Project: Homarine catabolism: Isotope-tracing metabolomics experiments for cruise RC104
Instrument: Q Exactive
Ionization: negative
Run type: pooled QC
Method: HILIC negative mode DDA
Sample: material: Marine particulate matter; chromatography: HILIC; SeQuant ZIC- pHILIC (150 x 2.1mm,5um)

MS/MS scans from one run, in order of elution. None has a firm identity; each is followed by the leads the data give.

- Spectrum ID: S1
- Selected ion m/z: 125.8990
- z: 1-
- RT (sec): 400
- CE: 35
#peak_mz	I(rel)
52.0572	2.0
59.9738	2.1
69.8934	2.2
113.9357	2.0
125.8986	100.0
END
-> Reads as inorganic or metal-containing ion. Confidence 0.65.

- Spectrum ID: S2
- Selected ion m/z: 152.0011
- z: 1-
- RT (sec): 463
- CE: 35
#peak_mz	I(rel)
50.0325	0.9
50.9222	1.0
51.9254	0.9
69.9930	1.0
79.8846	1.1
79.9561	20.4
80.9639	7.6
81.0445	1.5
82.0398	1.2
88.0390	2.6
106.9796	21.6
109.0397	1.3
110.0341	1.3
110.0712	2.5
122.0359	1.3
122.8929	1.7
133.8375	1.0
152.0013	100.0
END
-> Neutral losses: CH3NO to 106.9796.

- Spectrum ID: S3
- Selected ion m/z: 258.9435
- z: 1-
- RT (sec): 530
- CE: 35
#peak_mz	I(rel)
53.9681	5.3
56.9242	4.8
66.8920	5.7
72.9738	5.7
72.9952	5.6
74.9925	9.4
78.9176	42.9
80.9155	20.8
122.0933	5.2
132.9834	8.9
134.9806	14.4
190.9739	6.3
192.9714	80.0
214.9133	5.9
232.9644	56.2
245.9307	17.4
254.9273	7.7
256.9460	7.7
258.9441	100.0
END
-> Reads as inorganic or metal-containing ion. Confidence 0.65.

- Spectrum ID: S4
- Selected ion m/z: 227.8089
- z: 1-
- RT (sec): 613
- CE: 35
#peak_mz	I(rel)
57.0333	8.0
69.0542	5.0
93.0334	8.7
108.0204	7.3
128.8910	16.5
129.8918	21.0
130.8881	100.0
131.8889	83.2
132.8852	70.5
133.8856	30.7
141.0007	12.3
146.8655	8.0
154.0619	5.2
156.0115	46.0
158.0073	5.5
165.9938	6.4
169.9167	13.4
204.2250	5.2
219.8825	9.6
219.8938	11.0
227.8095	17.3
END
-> Reads as inorganic or metal-containing ion. Confidence 0.80.

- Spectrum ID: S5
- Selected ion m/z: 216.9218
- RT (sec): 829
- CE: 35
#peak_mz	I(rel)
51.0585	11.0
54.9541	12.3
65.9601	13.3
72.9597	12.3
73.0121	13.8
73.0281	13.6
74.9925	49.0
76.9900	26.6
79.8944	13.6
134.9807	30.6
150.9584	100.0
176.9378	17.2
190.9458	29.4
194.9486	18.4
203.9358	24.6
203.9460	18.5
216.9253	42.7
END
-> Reads as inorganic or metal-containing ion. Confidence 0.65.

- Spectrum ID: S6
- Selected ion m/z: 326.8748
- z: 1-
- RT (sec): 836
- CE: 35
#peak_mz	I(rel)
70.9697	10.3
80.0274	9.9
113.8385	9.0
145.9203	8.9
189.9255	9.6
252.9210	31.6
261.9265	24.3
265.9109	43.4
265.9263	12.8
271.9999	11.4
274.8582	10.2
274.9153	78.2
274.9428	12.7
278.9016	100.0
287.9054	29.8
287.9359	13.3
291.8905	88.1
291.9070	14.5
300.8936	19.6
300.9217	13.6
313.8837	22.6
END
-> Reads as inorganic or metal-containing ion. Confidence 0.80.

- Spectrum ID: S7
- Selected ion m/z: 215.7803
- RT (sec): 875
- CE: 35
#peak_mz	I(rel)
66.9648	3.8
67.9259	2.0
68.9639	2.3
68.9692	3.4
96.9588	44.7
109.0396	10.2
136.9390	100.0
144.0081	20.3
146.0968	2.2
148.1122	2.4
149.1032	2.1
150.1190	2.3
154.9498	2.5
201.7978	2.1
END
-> Reads as inorganic or metal-containing ion. Confidence 0.65.

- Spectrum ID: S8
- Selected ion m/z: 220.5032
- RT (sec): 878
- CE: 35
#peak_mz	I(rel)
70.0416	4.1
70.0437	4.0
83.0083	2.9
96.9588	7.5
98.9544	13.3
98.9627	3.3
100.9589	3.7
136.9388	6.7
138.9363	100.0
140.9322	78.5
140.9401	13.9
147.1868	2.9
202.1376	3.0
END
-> Reads as inorganic or metal-containing ion. Confidence 0.65.

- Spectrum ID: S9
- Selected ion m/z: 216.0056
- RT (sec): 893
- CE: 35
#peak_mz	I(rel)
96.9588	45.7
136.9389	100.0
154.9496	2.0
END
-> Reads as inorganic or metal-containing ion. Confidence 0.65. The spectrum may be mixed.

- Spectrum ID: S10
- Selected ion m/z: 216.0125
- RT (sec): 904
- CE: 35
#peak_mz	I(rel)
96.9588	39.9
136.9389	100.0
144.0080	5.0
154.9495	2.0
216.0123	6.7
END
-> Reads as inorganic or metal-containing ion. Confidence 0.80.

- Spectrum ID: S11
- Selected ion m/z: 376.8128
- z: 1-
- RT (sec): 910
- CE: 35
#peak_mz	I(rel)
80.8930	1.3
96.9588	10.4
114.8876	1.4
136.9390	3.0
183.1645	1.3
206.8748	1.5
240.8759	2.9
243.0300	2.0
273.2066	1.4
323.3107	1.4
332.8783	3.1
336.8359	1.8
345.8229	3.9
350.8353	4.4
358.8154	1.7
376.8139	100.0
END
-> Reads as inorganic or metal-containing ion. Confidence 0.65.

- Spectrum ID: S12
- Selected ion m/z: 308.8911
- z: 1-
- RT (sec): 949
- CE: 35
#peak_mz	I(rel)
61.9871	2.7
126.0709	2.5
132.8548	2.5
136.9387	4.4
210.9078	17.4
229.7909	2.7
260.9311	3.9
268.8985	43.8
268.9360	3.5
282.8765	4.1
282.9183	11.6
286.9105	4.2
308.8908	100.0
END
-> Reads as inorganic or metal-containing ion. Confidence 0.80.

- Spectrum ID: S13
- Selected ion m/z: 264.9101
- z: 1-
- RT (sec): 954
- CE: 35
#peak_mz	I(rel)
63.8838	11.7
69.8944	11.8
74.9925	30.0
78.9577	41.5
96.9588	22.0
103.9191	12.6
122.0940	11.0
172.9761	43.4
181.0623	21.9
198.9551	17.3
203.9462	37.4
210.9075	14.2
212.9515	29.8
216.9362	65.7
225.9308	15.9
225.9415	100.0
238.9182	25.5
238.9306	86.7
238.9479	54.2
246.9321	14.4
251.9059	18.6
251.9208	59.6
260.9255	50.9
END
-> Reads as inorganic or metal-containing ion. Confidence 0.80.

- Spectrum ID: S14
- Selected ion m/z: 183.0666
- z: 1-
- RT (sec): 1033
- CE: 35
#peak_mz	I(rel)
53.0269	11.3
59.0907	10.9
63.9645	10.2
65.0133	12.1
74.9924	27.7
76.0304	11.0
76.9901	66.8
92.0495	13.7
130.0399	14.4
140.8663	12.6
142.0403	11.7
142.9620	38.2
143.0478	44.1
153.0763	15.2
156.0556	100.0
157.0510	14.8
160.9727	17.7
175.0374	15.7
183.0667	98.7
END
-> Best ion formula, uncertain: C9H11O4-. Some main peaks are unassigned, so the spectrum may be mixed.

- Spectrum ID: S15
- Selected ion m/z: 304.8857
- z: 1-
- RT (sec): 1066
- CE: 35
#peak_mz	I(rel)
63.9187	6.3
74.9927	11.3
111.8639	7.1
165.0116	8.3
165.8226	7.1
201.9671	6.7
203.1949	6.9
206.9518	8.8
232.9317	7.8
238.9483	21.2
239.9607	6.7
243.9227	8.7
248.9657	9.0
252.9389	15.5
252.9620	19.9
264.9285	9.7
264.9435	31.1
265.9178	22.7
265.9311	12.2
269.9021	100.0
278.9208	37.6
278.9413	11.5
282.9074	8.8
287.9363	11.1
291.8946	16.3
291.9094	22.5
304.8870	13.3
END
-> Reads as inorganic or metal-containing ion. Confidence 0.80.

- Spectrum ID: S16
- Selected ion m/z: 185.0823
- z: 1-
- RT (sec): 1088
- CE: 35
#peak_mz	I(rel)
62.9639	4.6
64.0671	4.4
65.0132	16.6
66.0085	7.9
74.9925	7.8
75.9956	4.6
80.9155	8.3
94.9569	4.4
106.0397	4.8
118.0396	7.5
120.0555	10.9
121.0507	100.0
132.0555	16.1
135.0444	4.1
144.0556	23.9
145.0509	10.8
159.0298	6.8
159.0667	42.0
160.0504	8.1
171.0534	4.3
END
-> Fragments with one fitting formula: 159.0667 C7H11O4-, 145.0509 C6H9O4-.

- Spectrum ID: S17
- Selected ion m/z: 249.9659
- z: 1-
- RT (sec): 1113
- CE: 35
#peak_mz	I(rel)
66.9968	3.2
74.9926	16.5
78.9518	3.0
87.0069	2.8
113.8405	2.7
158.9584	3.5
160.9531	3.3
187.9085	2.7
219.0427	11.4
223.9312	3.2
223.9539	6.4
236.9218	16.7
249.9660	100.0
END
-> Reads as inorganic or metal-containing ion. Confidence 0.65.

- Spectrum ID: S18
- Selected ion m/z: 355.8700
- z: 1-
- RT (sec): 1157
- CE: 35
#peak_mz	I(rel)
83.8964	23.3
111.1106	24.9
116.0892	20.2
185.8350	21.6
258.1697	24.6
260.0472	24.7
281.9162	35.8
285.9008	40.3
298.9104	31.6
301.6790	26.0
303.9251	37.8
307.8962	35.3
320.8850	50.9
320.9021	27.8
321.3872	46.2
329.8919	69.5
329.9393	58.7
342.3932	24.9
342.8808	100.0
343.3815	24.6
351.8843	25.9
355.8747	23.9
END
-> Reads as inorganic or metal-containing ion. Confidence 0.65.

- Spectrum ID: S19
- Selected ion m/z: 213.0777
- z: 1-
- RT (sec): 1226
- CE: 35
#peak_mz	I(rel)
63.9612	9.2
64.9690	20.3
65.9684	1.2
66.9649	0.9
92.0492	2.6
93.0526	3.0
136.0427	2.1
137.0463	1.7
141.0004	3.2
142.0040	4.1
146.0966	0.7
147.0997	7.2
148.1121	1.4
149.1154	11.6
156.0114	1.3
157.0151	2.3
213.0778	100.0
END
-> Neutral losses: C4H8 to 157.0151. Fragments with one fitting formula: 157.0151 C6H5O5-.
